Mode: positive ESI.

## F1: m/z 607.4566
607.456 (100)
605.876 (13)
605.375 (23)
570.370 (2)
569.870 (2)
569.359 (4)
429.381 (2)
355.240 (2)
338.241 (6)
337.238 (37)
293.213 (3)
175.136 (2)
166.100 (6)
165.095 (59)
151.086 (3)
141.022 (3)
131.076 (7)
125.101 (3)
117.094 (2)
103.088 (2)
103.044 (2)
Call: Ion formula probably C34H64NaO7+. A better scan would help confirm this. It comes off at 449 s.

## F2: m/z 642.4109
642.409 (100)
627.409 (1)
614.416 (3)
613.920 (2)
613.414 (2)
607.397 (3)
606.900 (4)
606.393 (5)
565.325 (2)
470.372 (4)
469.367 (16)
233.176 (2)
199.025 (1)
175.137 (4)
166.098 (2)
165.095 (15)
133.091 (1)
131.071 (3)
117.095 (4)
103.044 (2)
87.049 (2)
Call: Losses from the precursor: CO to 614.416, 2 H2O to 606.393. Formula: undetermined. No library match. It comes off at 449 s.

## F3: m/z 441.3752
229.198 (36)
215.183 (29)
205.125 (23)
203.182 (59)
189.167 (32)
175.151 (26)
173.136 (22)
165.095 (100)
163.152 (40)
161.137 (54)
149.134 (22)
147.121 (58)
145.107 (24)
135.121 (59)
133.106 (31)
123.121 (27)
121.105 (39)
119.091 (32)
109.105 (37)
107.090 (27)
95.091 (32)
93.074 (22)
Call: Ion formula C30H49O2+; adduct and structure open. A better scan would help confirm this. Some main peaks are unassigned, so the spectrum may be mixed. It comes off at 457 s.

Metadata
Organism: Mus musculus
Acquired on: impact
Sample metadata: health: Chagas disease (infected); time: day 3 post-infection; treatment: Trypanosoma cruzi infection (CL+Luc); material: feces; extract: 50% methanol; latitude and longitude as deposited: 32.84 N, 117.26 W; method: LC-MS C18 positive ESI, maXis Impact; infection phase: post
